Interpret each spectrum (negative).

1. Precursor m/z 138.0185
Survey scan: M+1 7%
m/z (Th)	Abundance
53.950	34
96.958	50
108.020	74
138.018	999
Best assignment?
Likely inorganic or metal-containing ion. A better scan would help confirm this. Estimated probability 0.78. Observed at 2151 s. CE 21.5.

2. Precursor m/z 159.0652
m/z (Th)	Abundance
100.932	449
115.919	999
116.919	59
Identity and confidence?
Likely inorganic or metal-containing ion. Estimated probability 0.80. The spectrum may be mixed. Observed at 2155 s. CE 21.5.

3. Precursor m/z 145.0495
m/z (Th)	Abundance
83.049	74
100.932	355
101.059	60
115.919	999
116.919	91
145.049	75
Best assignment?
Likely inorganic or metal-containing ion. Estimated probability 0.80. The spectrum may be mixed. Observed at 2152 s. CE 21.5.

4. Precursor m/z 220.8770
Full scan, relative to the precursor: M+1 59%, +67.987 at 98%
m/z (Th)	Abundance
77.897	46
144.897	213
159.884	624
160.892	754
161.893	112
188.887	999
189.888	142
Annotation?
Likely inorganic or metal-containing ion. Estimated probability 0.80. Observed at 2149 s. CE 21.5.

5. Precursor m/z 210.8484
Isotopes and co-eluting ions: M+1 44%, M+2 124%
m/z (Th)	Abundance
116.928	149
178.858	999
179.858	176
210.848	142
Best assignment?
Likely inorganic or metal-containing ion. Estimated probability 0.80. Observed at 2153 s. CE 21.5.

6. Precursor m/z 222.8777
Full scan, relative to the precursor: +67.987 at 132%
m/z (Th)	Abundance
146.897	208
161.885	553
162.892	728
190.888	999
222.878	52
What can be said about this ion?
Likely inorganic or metal-containing ion. Estimated probability 0.80. Observed at 2151 s. CE 21.5.

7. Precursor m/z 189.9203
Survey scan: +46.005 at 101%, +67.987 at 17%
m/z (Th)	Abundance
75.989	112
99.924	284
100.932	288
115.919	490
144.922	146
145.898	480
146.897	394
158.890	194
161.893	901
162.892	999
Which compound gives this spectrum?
Likely inorganic or metal-containing ion. Estimated probability 0.80. Observed at 2157 s. CE 21.5.

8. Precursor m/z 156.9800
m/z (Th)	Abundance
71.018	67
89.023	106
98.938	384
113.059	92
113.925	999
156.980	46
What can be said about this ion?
Likely inorganic or metal-containing ion. Estimated probability 0.80. Observed at 2154 s. CE 21.5.

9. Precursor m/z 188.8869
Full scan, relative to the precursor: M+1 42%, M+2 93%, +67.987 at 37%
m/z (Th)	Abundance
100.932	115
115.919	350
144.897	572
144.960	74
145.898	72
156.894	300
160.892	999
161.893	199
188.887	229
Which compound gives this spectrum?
Likely inorganic or metal-containing ion. Estimated probability 0.80. Observed at 2155 s. CE 21.5.

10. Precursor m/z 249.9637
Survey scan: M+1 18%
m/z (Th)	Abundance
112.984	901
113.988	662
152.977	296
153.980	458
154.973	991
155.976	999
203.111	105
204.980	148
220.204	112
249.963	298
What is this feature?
Likely inorganic or metal-containing ion. Estimated probability 0.80. Observed at 2150 s. CE 21.5.

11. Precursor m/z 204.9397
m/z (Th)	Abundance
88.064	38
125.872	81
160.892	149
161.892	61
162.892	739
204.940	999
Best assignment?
Likely inorganic or metal-containing ion. A better scan would help confirm this. Estimated probability 0.78. Observed at 2150 s. CE 21.5.

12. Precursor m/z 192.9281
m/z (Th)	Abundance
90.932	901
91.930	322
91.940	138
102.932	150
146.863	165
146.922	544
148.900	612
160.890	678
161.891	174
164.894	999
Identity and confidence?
Likely inorganic or metal-containing ion. Estimated probability 0.80. The spectrum may be mixed. Observed at 2154 s. CE 21.5.

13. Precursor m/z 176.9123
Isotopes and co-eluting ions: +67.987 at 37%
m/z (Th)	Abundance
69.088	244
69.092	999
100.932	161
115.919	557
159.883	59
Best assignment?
Likely inorganic or metal-containing ion. A better scan would help confirm this. Estimated probability 0.78. Observed at 2157 s. CE 21.5.

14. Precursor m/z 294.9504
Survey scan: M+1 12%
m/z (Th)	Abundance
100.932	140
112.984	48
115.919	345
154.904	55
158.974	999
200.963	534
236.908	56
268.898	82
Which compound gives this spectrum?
Likely inorganic or metal-containing ion. Estimated probability 0.80. Observed at 2158 s. CE 21.5.

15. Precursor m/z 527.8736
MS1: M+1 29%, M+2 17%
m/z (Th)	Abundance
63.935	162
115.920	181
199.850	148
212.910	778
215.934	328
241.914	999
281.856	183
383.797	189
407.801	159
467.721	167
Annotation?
Likely inorganic or metal-containing ion. Estimated probability 0.80. Observed at 2157 s. CE 21.5.

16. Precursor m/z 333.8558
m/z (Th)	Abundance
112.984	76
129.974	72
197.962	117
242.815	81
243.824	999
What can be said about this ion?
Likely inorganic or metal-containing ion. A better scan would help confirm this. Estimated probability 0.78. Observed at 2150 s. CE 21.5.

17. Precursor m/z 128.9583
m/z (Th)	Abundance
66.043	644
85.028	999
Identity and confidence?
Likely inorganic or metal-containing ion. A better scan would help confirm this. Estimated probability 0.78. The spectrum may be mixed. Observed at 2155 s. CE 21.5.

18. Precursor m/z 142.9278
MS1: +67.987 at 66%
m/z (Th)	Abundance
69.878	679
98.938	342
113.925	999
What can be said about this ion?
Likely inorganic or metal-containing ion. A better scan would help confirm this. Estimated probability 0.78. Observed at 2155 s. CE 21.5.

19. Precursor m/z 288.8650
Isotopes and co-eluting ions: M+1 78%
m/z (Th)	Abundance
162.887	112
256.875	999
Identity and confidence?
Likely inorganic or metal-containing ion. A better scan would help confirm this. Estimated probability 0.78. Observed at 2153 s. CE 21.5.

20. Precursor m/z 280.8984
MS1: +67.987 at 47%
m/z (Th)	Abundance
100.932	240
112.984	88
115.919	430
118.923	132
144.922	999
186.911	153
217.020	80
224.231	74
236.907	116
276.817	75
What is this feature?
Likely inorganic or metal-containing ion. Estimated probability 0.80. Observed at 2155 s. CE 21.5.

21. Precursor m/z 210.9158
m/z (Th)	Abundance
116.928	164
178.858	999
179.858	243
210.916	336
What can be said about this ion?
Likely inorganic or metal-containing ion. Estimated probability 0.80. The spectrum may be mixed. Observed at 2152 s. CE 21.5.

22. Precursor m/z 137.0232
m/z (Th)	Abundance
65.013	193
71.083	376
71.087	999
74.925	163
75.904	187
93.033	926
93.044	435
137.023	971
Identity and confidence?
Mass differences fit CO2 to 93.033. The spectrum may be mixed. Observed at 2155 s. CE 21.5.

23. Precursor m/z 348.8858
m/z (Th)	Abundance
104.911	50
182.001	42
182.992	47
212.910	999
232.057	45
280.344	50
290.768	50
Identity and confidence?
Likely inorganic or metal-containing ion. Estimated probability 0.65. Observed at 2157 s. CE 21.5.

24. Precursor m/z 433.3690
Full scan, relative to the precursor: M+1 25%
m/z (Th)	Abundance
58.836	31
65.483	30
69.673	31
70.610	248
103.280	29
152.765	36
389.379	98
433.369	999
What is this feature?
The ion is C28H49O3-. A better scan would help confirm this. Observed at 2157 s. CE 21.5.

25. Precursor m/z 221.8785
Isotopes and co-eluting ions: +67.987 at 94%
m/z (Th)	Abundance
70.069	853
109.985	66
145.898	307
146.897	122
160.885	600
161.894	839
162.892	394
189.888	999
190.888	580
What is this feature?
Likely inorganic or metal-containing ion. Estimated probability 0.80. Observed at 2150 s. CE 21.5.

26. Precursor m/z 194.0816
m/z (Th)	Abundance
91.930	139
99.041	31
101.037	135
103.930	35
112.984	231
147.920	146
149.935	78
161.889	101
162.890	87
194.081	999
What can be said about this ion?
Likely inorganic or metal-containing ion. A better scan would help confirm this. Estimated probability 0.78. The spectrum may be mixed. Observed at 2151 s. CE 21.5.

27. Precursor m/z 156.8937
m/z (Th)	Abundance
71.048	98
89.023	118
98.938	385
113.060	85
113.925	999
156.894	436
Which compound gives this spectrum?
Likely inorganic or metal-containing ion. Estimated probability 0.80. The spectrum may be mixed. Observed at 2155 s. CE 21.5.

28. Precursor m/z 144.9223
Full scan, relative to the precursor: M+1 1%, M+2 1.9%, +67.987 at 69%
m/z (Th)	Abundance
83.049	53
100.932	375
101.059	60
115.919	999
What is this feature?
Likely inorganic or metal-containing ion. Estimated probability 0.80. Observed at 2149 s. CE 21.5.

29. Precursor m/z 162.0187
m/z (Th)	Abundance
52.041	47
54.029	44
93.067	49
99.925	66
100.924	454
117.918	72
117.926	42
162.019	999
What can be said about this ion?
Likely inorganic or metal-containing ion. Estimated probability 0.80. Observed at 2150 s. CE 21.5.

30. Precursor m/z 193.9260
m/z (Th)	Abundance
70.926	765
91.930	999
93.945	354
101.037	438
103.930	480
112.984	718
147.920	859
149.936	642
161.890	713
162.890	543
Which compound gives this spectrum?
Likely inorganic or metal-containing ion. Estimated probability 0.80. The spectrum may be mixed. Observed at 2158 s. CE 21.5.

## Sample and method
Source: Solanum lycopersicum
Acquired on: Thermo Q Exactive Plus Orbitrap
Sample: method: C30 reversed phase, negative mode; strain: Moneymaker; extract: isopropanol/chloroform/methanol lipid extraction; treatment: hypoxia (48 h waterlogging); material: roots; chromatography: Reversed phase; Thermo Accucore C30 (150 x 2.1mm,2.6um)
Title: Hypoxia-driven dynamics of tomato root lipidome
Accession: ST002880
